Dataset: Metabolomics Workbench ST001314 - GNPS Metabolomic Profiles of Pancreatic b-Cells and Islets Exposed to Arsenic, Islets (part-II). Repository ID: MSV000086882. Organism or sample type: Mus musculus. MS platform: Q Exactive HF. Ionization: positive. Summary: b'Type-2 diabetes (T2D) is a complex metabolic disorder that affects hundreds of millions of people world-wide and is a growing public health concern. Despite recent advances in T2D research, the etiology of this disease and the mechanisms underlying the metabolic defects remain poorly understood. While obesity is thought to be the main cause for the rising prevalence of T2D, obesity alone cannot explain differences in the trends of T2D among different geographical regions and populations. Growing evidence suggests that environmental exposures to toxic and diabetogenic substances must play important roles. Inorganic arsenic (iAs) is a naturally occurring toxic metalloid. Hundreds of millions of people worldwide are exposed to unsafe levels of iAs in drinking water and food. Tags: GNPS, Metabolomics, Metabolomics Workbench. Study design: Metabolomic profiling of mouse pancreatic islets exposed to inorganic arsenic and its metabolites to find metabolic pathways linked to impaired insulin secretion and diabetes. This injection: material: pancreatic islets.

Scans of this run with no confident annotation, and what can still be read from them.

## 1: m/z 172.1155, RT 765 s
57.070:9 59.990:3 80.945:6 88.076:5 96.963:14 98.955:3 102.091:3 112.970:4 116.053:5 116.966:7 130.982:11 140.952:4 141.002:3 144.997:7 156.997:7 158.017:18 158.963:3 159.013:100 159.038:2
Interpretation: Best ion formula, uncertain: C9H18NS+. This ion alone may not settle the call. Much of the strong signal is not assigned to this ion.

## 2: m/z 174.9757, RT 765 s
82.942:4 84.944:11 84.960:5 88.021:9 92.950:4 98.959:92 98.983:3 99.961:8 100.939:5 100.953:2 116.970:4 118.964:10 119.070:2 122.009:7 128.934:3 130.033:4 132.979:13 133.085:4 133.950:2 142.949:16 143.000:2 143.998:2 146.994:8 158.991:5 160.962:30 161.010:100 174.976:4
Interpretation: Reads as inorganic or metal-containing ion. (p = 0.80)

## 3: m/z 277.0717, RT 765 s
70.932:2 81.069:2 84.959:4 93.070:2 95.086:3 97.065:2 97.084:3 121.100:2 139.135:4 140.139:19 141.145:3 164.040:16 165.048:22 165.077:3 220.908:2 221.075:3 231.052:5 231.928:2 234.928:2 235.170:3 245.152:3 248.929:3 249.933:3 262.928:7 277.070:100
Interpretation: Not annotated.

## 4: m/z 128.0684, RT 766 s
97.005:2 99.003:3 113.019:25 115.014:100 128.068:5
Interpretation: Ion formula C4H11NNaO2+; adduct and structure open. This ion alone may not settle the call. Much of the strong signal is not assigned to this ion.

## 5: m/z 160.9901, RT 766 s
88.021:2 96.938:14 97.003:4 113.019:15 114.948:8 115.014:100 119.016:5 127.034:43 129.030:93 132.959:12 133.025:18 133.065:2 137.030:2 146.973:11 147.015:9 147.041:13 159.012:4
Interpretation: Reads as magnesium adduct ion (MgC7H5OS+). (p = 0.63)

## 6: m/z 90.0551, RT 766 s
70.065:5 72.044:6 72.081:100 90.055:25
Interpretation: Ion formula C3H8NO2+; adduct and structure open. Much of the strong signal is not assigned to this ion.

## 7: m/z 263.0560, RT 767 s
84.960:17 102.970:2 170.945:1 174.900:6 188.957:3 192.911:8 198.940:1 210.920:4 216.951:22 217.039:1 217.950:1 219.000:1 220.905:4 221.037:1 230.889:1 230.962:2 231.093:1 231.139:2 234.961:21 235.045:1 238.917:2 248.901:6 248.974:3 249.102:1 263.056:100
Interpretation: Reads as inorganic or metal-containing ion. (p = 0.80)

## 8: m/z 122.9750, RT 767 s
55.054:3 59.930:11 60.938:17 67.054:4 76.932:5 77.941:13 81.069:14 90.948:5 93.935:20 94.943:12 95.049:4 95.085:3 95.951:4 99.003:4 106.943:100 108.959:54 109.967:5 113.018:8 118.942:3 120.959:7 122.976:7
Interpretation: Reads as inorganic or metal-containing ion. (p = 0.80)

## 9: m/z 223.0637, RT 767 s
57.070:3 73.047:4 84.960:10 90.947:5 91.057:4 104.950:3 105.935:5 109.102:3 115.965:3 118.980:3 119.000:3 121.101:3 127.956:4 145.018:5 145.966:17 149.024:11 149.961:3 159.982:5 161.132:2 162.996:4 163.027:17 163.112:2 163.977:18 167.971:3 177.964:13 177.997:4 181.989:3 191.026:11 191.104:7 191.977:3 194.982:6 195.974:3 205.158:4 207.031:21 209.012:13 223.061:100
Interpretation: Precursor loses C6H6 to 145.018.

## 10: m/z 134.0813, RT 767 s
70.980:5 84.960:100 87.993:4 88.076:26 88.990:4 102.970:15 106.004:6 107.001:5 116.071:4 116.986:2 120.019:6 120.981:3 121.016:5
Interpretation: Best ion formula, uncertain: C5H12NO3+. This ion alone may not settle the call. Much of the strong signal is not assigned to this ion.

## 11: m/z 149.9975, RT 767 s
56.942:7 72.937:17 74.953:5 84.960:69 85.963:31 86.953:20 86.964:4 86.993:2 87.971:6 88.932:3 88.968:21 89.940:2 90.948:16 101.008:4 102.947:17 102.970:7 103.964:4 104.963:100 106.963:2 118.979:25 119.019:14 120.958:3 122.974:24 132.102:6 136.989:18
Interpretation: Reads as inorganic or metal-containing ion. (p = 0.80)

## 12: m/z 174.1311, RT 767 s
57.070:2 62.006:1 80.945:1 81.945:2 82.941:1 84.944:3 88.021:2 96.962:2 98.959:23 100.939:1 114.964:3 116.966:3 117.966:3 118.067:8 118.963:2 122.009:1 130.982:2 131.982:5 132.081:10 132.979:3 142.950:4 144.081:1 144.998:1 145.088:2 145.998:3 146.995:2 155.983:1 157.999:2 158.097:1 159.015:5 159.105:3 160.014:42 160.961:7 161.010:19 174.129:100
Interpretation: Precursor loses C4H8 to 118.067.

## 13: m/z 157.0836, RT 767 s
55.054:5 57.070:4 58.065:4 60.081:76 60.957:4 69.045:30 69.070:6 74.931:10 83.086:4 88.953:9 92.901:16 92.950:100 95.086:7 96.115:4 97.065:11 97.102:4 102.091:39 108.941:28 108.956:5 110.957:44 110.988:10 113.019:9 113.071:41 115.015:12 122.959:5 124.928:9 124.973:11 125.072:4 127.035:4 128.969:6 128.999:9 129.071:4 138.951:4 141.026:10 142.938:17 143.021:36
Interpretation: Best ion formula, uncertain: C6H14NaO3+. The call may need more than this one scan.

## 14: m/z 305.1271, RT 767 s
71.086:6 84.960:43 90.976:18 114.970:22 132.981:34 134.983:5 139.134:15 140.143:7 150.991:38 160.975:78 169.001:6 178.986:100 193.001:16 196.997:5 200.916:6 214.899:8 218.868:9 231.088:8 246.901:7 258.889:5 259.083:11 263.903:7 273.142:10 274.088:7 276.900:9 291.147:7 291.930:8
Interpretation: Not annotated.

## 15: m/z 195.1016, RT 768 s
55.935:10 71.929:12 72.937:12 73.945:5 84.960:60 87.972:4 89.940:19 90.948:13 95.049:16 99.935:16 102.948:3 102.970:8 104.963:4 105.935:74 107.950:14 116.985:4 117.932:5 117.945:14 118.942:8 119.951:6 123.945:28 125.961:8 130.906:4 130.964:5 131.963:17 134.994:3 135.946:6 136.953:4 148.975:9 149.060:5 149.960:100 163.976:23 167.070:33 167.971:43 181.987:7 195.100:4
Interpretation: Ion formula C11H15O3+; adduct and structure open. Much of the strong signal is not assigned to this ion.

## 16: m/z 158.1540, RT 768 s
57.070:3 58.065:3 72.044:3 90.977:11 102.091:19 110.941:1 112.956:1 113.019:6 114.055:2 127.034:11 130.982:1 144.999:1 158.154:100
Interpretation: Best ion formula, uncertain: C9H20NO+.
